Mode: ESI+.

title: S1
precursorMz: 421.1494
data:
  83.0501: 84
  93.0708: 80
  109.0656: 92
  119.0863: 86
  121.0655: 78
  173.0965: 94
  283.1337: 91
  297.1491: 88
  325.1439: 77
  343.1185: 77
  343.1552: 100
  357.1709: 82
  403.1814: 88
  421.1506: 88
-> Ion formula probably C21H25O9+. Retention 6.6 min.
Peaks:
421.1506 precursor
343.1552 C20H23O5+
283.1337 C18H19O3+
173.0965 C12H13O+
121.0655 C8H9O+
119.0863 C9H11+
109.0656 C7H9O+
93.0708 C7H9+
83.0501 C5H7O+

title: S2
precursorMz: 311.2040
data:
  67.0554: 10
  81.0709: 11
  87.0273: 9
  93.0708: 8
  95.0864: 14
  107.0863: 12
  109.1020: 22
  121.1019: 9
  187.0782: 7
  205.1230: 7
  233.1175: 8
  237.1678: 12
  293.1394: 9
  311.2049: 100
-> Small ions: 109.1020 C8H13+, 107.0863 C8H11+, 95.0864 C7H11+, 93.0708 C7H9+, 81.0709 C6H9+. No confident formula. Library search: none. Retention 6.5 min.

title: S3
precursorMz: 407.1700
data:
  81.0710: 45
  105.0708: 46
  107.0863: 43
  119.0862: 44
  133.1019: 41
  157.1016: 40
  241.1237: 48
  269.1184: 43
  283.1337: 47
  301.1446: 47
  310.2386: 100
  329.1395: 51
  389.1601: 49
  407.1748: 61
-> Ion C21H27O8+, likely [M+H]+ of C21H26O8; structure open. Retention 6.6 min.
Peaks:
407.1748 precursor
329.1395 C19H21O5+
301.1446 C18H21O4+
283.1337 C18H19O3+
269.1184 C17H17O3+
241.1237 C16H17O2+
157.1016 C12H13+
119.0862 C9H11+
107.0863 C8H11+
105.0708 C8H9+
81.0710 C6H9+

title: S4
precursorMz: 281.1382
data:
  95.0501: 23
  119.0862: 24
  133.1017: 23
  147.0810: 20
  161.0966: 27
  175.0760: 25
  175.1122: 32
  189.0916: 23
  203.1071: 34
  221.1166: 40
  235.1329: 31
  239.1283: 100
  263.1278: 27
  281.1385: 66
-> Ion C15H21O5+, likely [M+H]+ of C15H20O5; structure open. Retention 6.5 min.
Peaks:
281.1385 precursor
203.1071 C13H15O2+
189.0916 C12H13O2+
175.1122 C12H15O+
175.0760 C11H11O2+
161.0966 C11H13O+
147.0810 C10H11O+
119.0862 C9H11+
95.0501 C6H7O+

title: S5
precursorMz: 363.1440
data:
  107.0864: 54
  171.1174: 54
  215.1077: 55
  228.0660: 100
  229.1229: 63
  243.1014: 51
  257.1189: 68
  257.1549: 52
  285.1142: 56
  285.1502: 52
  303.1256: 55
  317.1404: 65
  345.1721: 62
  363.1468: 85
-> Ion C19H23O7+, likely [M+H]+ of C19H22O7; structure open. Retention 6.5 min.
Chance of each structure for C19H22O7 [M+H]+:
Nagilactone C, CC(C)c1oc(=O)cc2c1C(O)C1OC(=O)C3(C)C(O)C4OC4C2(C)C13, p=0.14
CC1C(=O)OC2CC34C5OC(=O)C3(OC3OC(=O)C(C)C34C(C)C5C)C21, p=0.04
not listed, p=0.82
Peaks:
363.1468 precursor
317.1404 C18H21O5+
303.1256 C17H19O5+
285.1502 C18H21O3+
285.1142 C17H17O4+
257.1549 C17H21O2+
257.1189 C16H17O3+
229.1229 C15H17O2+
215.1077 C14H15O2+
171.1174 C13H15+
107.0864 C8H11+

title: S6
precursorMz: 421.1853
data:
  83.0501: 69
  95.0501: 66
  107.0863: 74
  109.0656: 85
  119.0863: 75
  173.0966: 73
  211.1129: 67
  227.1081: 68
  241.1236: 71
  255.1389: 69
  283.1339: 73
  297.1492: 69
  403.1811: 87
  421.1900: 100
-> Ion C22H29O8+, likely [M+H]+ of C22H28O8; structure open. Retention 6.6 min.
Peaks:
421.1900 precursor
283.1339 C18H19O3+
255.1389 C17H19O2+
241.1236 C16H17O2+
227.1081 C15H15O2+
211.1129 C15H15O+
173.0966 C12H13O+
119.0863 C9H11+
109.0656 C7H9O+
107.0863 C8H11+
95.0501 C6H7O+
83.0501 C5H7O+

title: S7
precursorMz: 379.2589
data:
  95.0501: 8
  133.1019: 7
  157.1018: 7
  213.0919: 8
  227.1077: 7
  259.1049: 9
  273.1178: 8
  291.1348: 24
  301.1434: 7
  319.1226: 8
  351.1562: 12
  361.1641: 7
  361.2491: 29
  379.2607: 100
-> Small ions: 157.1018 C12H13+, 95.0501 C6H7O+. No confident formula. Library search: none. Retention 6.5 min.

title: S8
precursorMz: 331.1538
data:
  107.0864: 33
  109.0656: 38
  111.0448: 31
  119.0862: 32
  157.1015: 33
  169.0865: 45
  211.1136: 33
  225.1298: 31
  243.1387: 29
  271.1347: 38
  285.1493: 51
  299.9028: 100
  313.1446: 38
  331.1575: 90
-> Ion C19H23O5+, likely [M+H]+ of C19H22O5; structure open. Retention 6.5 min.
Peaks:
331.1575 precursor
313.1446 C19H21O4+
271.1347 C17H19O3+
243.1387 C16H19O2+
225.1298 C16H17O+
211.1136 C15H15O+
169.0865 C9H13O3+
157.1015 C12H13+
119.0862 C9H11+
111.0448 C6H7O2+
109.0656 C7H9O+
107.0864 C8H11+

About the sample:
Listed for the study as a whole: Synechococcus, environmental samples
MS platform: Q Exactive
Method: Pos mode, MS2
Data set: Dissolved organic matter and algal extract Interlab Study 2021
Keywords: Marine water, Phytoplankton
